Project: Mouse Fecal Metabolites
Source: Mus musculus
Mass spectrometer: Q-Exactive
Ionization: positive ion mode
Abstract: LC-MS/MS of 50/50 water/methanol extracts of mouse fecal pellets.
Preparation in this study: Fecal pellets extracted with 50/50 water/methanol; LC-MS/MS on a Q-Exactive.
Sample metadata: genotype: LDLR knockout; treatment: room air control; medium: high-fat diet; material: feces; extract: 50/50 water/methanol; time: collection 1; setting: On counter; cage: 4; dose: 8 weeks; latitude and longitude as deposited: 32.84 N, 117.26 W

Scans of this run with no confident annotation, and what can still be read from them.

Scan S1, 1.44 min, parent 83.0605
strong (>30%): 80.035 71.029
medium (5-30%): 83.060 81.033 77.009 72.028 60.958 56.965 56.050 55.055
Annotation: Tentative composition C4H7N2+. This spectrum alone may not be enough to confirm it. Much of the strong signal is not assigned to this ion.

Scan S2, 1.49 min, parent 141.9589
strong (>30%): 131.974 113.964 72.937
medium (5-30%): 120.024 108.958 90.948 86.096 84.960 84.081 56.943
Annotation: Likely inorganic or metal-containing ion.

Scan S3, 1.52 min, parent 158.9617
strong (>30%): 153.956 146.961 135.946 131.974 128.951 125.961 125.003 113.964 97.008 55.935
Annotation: Likely inorganic or metal-containing ion.

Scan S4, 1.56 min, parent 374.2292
strong (>30%): 199.181 [C11H23N2O+] 86.096 [C5H12N+]
medium (5-30%): 261.144 [C11H21N2O5+] 227.175 [C12H23N2O2+] 148.061 [C5H10NO4+] 129.102 [C6H13N2O+] 87.100 84.081 [C5H10N+] 72.081 [C4H10N+] 70.065 [C4H8N+]
Annotation: [M+H]+ of C17H31N3O6; a weak lead is Ile-Ile-Glu, CCC(C)C(N)C(=O)NC(C(=O)NC(CCC(=O)O)C(=O)O)C(C)CC or something close to it.
Possible structures for C17H31N3O6 [M+H]+ (probability): Ile-Ile-Glu, CCC(C)C(N)C(=O)NC(C(=O)NC(CCC(=O)O)C(=O)O)C(C)CC: 16%; Leu-Leu-Glu, CC(C)CC(N)C(=O)NC(CC(C)C)C(=O)NC(CCC(=O)O)C(=O)O: 10%; Ile-Leu-Glu, CCC(C)C(N)C(=O)NC(CC(C)C)C(=O)NC(CCC(=O)O)C(=O)O: 7%; Leu-Ile-Glu, CCC(C)C(NC(=O)C(N)CC(C)C)C(=O)NC(CCC(=O)O)C(=O)O: 5%; other: 62%

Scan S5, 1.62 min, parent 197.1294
strong (>30%): 197.132 137.061 134.097 [C9H12N+ loss of CH5NO2] 86.096 [C5H12N+] 84.081 [C5H10N+] 72.081 [C4H10N+]
medium (5-30%): 152.071 [C8H10NO2+ loss of C2H7N] 130.086 [C6H12NO2+ loss of C4H5N] 129.102 [C6H13N2O+ loss of C4H4O] 120.081 [C8H10N+ loss of C2H7NO2]
Annotation: Ion formula C10H17N2O2+; adduct and structure open. This scan alone may not settle the call.

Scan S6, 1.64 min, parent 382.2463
strong (>30%): 251.150 [C12H19N4O2+] 223.155 [C11H19N4O+] 110.071 [C5H8N3+] 86.096 [C5H12N+]
medium (5-30%): 382.245 [C18H32N5O4+ precursor] 178.134 [C10H16N3+] 138.066 [C6H8N3O+] 84.081 [C5H10N+] 72.081 [C4H10N+] 70.065 [C4H8N+]
Annotation: [M+H]+ of C18H31N5O4; a weak lead is CCC(C)C(NC(=O)C(Cc1cnc[nH]1)NC(=O)C(N)CC(C)C)C(=O)O or something close to it.

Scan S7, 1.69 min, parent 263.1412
strong (>30%): 120.081 [C8H10N+] 116.071 [C5H10NO2+] 104.053 [C4H10NS+] 72.081 [C4H10N+]
medium (5-30%): 263.140 [C11H23N2O3S+ precursor] 166.086 [C9H12NO2+ loss of C2H11NOS] 86.096 [C5H12N+] 70.065 [C4H8N+] 61.011 [C2H5S+] 56.050 [C3H6N+]
Annotation: C11H23N2O3S+; most likely C11H22N2O3S as [M+H]+. No structure assigned.
Possible structures for C11H22N2O3S [M+H]+ (probability): methionylisoleucine, CCC(C)C(NC(=O)C(N)CCSC)C(=O)O: 10%; other: 90%

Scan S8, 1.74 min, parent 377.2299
strong (>30%): 323.196 [C17H27N2O4+ loss of 3 H2O] 200.126 164.107 [C10H14NO+] 86.096 [C5H12N+] 70.065 [C4H8N+]
medium (5-30%): 324.199 120.081 [C8H10N+] 116.071 [C5H10NO2+] 84.081 [C5H10N+] 72.081 [C4H10N+]
Annotation: C17H33N2O7+; most likely C17H32N2O7 as [M+H]+. No structure assigned.

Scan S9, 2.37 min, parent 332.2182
strong (>30%): 201.124 [C9H17N2O3+] 173.129 [C8H17N2O2+] 86.097 [C5H12N+]
medium (5-30%): 219.134 [C9H19N2O4+] 132.102 [C6H14NO2+] 123.044 [C7H7O2+] 120.081 [C8H10N+] 84.081 [C5H10N+] 72.081 [C4H10N+] 70.065 [C4H8N+]
Annotation: [M+H]+ of C15H29N3O5; a weak lead is Leu-Ser-Ile, CCC(C)C(NC(=O)C(CO)NC(=O)C(N)CC(C)C)C(=O)O or something close to it.
Possible structures for C15H29N3O5 [M+H]+ (probability): Ile-Ser-Ile, CCC(C)C(N)C(=O)NC(CO)C(=O)NC(C(=O)O)C(C)CC: 11%; Leu-Ser-Leu, CC(C)CC(N)C(=O)NC(CO)C(=O)NC(CC(C)C)C(=O)O: 6%; Ile-Ser-Leu, CCC(C)C(N)C(=O)NC(CO)C(=O)NC(CC(C)C)C(=O)O: 4%; Leu-Ser-Ile, CCC(C)C(NC(=O)C(CO)NC(=O)C(N)CC(C)C)C(=O)O: 4%; other: 75%

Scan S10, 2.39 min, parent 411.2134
strong (>30%): 357.181 [C20H25N2O4+ loss of 3 H2O] 120.081 [C8H10N+] 86.097 [C5H12N+] 84.081 [C5H10N+] 72.081 [C4H10N+] 70.065 [C4H8N+]
medium (5-30%): 358.184 198.092 [C13H12NO+] 129.102 [C6H13N2O+] 116.071 [C5H10NO2+]
Annotation: C20H31N2O7+; most likely C20H30N2O7 as [M+H]+. No structure assigned. This scan alone may not settle the call.

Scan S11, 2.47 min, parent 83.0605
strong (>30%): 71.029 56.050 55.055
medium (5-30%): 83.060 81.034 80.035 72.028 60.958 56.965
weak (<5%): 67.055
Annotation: Ion formula C4H7N2+; adduct and structure open. This scan alone may not settle the call. Much of the strong signal is not assigned to this ion.

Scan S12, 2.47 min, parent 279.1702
strong (>30%): 235.108 [C12H15N2O3+ loss of C3H8] 180.102 [C10H14NO2+ loss of C5H9NO] 120.081 [C8H10N+] 86.097 [C5H12N+] 72.081 [C4H10N+]
medium (5-30%): 279.170 [C15H23N2O3+ precursor] 217.098 [C12H13N2O2+ loss of C3H10O] 132.102 [C6H14NO2+] 121.084 84.081 [C5H10N+]
Annotation: C15H23N2O3+; most likely C15H22N2O3 as [M+H]+. No structure assigned.
Possible structures for C15H22N2O3 [M+H]+ (probability): COC(=O)C(Cc1ccccc1)NC(=O)C(N)C(C)C: 20%; other: 80%

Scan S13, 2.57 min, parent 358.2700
strong (>30%): 199.181 [C11H23N2O+] 86.096 [C5H12N+]
medium (5-30%): 227.175 [C12H23N2O2+] 200.184 87.100
weak (<5%): 245.186 [C12H25N2O3+] 120.081 84.081 72.081 70.065
Annotation: C18H36N3O4+; most likely C18H35N3O4 as [M+H]+. No structure assigned.
Possible structures for C18H35N3O4 [M+H]+ (probability): Leu-leu-leu, CC(C)CC(N)C(=O)NC(CC(C)C)C(=O)NC(CC(C)C)C(=O)O: 15%; Ile-Ile-Ile, CCC(C)C(N)C(=O)NC(C(=O)NC(C(=O)O)C(C)CC)C(C)CC: 4%; other: 81%

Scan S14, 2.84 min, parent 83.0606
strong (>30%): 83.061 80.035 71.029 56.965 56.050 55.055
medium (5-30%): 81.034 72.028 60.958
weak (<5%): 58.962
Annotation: Ion formula C4H7N2+; adduct and structure open. This scan alone may not settle the call.

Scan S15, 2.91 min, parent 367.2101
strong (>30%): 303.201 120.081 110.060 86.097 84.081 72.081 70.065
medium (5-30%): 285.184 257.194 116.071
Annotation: Fragments with one fitting formula: 120.081 C8H10N+, 116.071 C5H10NO2+, 86.097 C5H12N+, 84.081 C5H10N+, 72.081 C4H10N+, 70.065 C4H8N+. Possible markers: 120.081 (phenylalanine immonium), 86.097 (leucine or isoleucine immonium), 84.081 (lysine or pipecolate immonium).

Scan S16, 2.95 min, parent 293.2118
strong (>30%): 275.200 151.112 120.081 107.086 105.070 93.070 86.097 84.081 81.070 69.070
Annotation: Mass differences fit H2O to 275.200. Fragments with one fitting formula: 107.086 C8H11+, 105.070 C8H9+, 93.070 C7H9+, 86.097 C5H12N+, 84.081 C5H10N+, 81.070 C6H9+, 69.070 C5H9+. Possible markers: 86.097 (leucine or isoleucine immonium), 84.081 (lysine or pipecolate immonium).

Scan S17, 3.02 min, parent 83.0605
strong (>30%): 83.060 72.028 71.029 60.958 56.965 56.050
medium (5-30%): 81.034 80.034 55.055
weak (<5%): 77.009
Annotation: Ion formula C4H7N2+; adduct and structure open. This scan alone may not settle the call. Much of the strong signal is not assigned to this ion.

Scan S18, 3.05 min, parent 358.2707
strong (>30%): 342.170 185.165 [C10H21N2O+] 86.097 [C5H12N+] 72.081 [C4H10N+]
medium (5-30%): 324.159 213.160 [C11H21N2O2+] 146.118 [C7H16NO2+] 84.081 [C5H10N+] 81.070 [C6H9+] 70.066 [C4H8N+]
Annotation: C18H36N3O4+; most likely C18H35N3O4 as [M+H]+. No structure assigned. This scan alone may not settle the call.
Possible structures for C18H35N3O4 [M+H]+ (probability): Leu-leu-leu, CC(C)CC(N)C(=O)NC(CC(C)C)C(=O)NC(CC(C)C)C(=O)O: 12%; Ile-Ile-Ile, CCC(C)C(N)C(=O)NC(C(=O)NC(C(=O)O)C(C)CC)C(C)CC: 3%; other: 85%

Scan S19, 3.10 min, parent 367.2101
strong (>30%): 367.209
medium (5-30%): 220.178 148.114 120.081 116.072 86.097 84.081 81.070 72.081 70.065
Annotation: Fragments with one fitting formula: 120.081 C8H10N+, 116.072 C5H10NO2+, 86.097 C5H12N+, 84.081 C5H10N+, 81.070 C6H9+, 72.081 C4H10N+, 70.065 C4H8N+. Possible markers: 120.081 (phenylalanine immonium), 86.097 (leucine or isoleucine immonium), 84.081 (lysine or pipecolate immonium).

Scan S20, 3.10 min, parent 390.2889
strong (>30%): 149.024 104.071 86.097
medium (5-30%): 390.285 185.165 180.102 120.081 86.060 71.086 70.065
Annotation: Fragments with one fitting formula: 120.081 C8H10N+, 104.071 C4H10NO2+, 86.097 C5H12N+, 86.060 C4H8NO+, 71.086 C5H11+, 70.065 C4H8N+. Possible markers: 120.081 (phenylalanine immonium), 86.097 (leucine or isoleucine immonium).

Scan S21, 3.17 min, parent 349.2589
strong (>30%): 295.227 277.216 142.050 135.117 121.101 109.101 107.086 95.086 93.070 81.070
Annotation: Mass differences fit 3 H2O to 295.227. Fragments with one fitting formula: 142.050 C6H8NO3+, 135.117 C10H15+, 109.101 C8H13+, 107.086 C8H11+, 95.086 C7H11+, 93.070 C7H9+, 81.070 C6H9+.

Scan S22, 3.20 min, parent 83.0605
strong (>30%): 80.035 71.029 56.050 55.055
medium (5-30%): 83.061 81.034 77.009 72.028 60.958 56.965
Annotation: Ion formula C4H7N2+; adduct and structure open. This scan alone may not settle the call. Much of the strong signal is not assigned to this ion.

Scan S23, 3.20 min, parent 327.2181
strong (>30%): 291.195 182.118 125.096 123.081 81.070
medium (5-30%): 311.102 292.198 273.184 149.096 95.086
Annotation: Fragments with one fitting formula: 95.086 C7H11+, 81.070 C6H9+.

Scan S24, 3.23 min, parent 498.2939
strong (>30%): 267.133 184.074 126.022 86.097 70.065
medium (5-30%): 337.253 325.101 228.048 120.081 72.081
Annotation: Fragments with one fitting formula: 120.081 C8H10N+, 86.097 C5H12N+, 72.081 C4H10N+, 70.065 C4H8N+. Possible markers: 120.081 (phenylalanine immonium), 70.065 (proline immonium).

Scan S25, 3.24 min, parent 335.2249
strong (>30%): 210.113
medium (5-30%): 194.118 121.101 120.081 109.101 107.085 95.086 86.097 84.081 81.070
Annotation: Fragments with one fitting formula: 120.081 C8H10N+, 109.101 C8H13+, 107.085 C8H11+, 95.086 C7H11+, 86.097 C5H12N+, 84.081 C5H10N+, 81.070 C6H9+. Possible markers: 120.081 (phenylalanine immonium), 86.097 (leucine or isoleucine immonium), 84.081 (lysine or pipecolate immonium).

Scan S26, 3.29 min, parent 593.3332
strong (>30%): 344.173 343.165 [C19H23N2O4+]
medium (5-30%): 593.333 [C33H45N4O6+ precursor] 469.256 [C28H37O6+] 468.250 345.176 285.159 [C17H21N2O2+]
weak (<5%): 470.260 346.179 271.144
Annotation: C33H45N4O6+; most likely C33H44N4O6 as [M+H]+. No structure assigned. Likely class: Tetrapyrroles and derivatives.
Possible structures for C33H44N4O6 [M+H]+ (probability): CCC1=C(C)C(Cc2[nH]c(C=C3N=C(CC4NC(=O)C(C)C4CC)C(C)=C3CCC(=O)O)c(CCC(=O)O)c2C)NC1=O (in silico): 16%; other: 84%

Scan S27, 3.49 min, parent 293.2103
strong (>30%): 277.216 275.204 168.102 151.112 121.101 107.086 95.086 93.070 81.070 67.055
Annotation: Fragments with one fitting formula: 107.086 C8H11+, 95.086 C7H11+, 93.070 C7H9+, 81.070 C6H9+, 67.055 C5H7+.

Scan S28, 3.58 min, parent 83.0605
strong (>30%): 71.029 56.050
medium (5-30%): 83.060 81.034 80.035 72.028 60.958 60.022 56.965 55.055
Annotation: Ion formula C4H7N2+; adduct and structure open. This scan alone may not settle the call. Much of the strong signal is not assigned to this ion.

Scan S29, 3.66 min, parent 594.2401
strong (>30%): 478.263 353.247 [C24H33O2+] 344.173 335.236 [C24H31O+] 208.064 [C7H14NO4S+] 126.022 [C2H8NO3S+]
medium (5-30%): 479.266 462.267 460.252 336.240
Annotation: C26H44NO10S2+; most likely C26H43NO10S2 as [M+H]+. No structure assigned. Likely class: Steroids and steroid derivatives.

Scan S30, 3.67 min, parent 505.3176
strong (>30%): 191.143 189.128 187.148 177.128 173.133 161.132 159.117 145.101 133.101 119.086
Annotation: Fragments with one fitting formula: 173.133 C13H17+, 161.132 C12H17+, 159.117 C12H15+, 145.101 C11H13+, 133.101 C10H13+, 119.086 C9H11+.

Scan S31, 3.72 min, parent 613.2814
strong (>30%): 480.278 463.271 462.268 337.252 180.102 [C10H14NO2+] 126.022 [C2H8NO3S+]
medium (5-30%): 498.289 [C23H48NO6S2+] 319.241 227.143 [C16H19O+] 209.133
Annotation: [M+NH4]+ of C26H45NO10S2; a weak lead is 3-Sulfocholyltaurine, CC(CCC(=O)NCCS(=O)(=O)O)C1CCC2C3C(O)CC4CC(OS(=O)(=O)O)CCC4(C)C3CC(O)C12C or something close to it.
Possible structures for C26H45NO10S2 [M+NH4]+ (probability): 3-Sulfocholyltaurine, CC(CCC(=O)NCCS(=O)(=O)O)C1CCC2C3C(O)CC4CC(OS(=O)(=O)O)CCC4(C)C3CC(O)C12C: 28%; CC(CCC(=O)NCCS(=O)(=O)O)C1CCC2C3C(OS(=O)(=O)O)CC4CC(O)CCC4(C)C3CC(O)C12C: 14%; CC(CCC(=O)NCCS(=O)(=O)O)C1CCC2C3C(O)CC4CC(O)CCC4(C)C3CC(OS(=O)(=O)O)C12C (in silico): 3%; other: 55%

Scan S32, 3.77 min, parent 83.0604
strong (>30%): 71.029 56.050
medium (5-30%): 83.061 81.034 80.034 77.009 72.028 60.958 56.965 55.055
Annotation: Ion formula C4H7N2+; adduct and structure open. This scan alone may not settle the call. Much of the strong signal is not assigned to this ion.

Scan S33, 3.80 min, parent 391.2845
strong (>30%): 356.267 355.263 [C24H35O2+ loss of 2 H2O] 149.023 [C8H5O3+]
medium (5-30%): 373.274 [C24H37O3+ loss of H2O] 337.252 [C24H33O+ loss of 3 H2O] 309.257 [C23H33+ loss of CH6O4] 161.133 [C12H17+] 147.117 [C11H15+] 107.086 [C8H11+] 81.070 [C6H9+]
Annotation: [M+H]+ of C24H38O4; probably 12-Ketolithocholic acid, CC(CCC(=O)O)C1CCC2C3CCC4CC(O)CCC4(C)C3CC(=O)C12C or a near isomer. Likely class: Steroids and steroid derivatives.
Possible structures for C24H38O4 [M+H]+ (probability): 12-Ketolithocholic acid, CC(CCC(=O)O)C1CCC2C3CCC4CC(O)CCC4(C)C3CC(=O)C12C: 28%; 3beta-Hydroxy-11-oxo-5beta-cholan-24-oic Acid, CC(CCC(=O)O)C1CCC2C3CCC4CC(O)CCC4(C)C3C(=O)CC12C: 12%; 3alpha,7beta-Dihydroxy-5beta-chol-22-en-24-oic Acid, CC(C=CC(=O)O)C1CCC2C3C(O)CC4CC(O)CCC4(C)C3CCC12C: 6%; 7beta-Hydroxy-12-oxo-5beta-cholan-24-oic Acid, CC(CCC(=O)O)C1CCC2C3C(O)CC4CCCCC4(C)C3CC(=O)C12C: 5%; other: 49%

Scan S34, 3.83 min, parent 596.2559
strong (>30%): 463.271 462.267 337.252 [C24H33O+] 319.242 [C24H31+] 295.183 294.180 209.133 [C16H17+] 126.022 [C2H8NO3S+] 70.065 [C4H8N+]
medium (5-30%): 227.143 [C16H19O+]
Annotation: [M+H]+ of C26H45NO10S2; a weak lead is 3-Sulfocholyltaurine, CC(CCC(=O)NCCS(=O)(=O)O)C1CCC2C3C(O)CC4CC(OS(=O)(=O)O)CCC4(C)C3CC(O)C12C or something close to it.
Possible structures for C26H45NO10S2 [M+H]+ (probability): 3-Sulfocholyltaurine, CC(CCC(=O)NCCS(=O)(=O)O)C1CCC2C3C(O)CC4CC(OS(=O)(=O)O)CCC4(C)C3CC(O)C12C: 12%; CC(CCC(=O)NCCS(=O)(=O)O)C1CCC2C3C(OS(=O)(=O)O)CC4CC(O)CCC4(C)C3CC(O)C12C: 8%; CC(CCC(=O)NCCS(=O)(=O)O)C1CCC2C3C(OS(=O)(=O)O)C(O)C4CC(O)CCC4(C)C3CCC12C: 3%; other: 77%
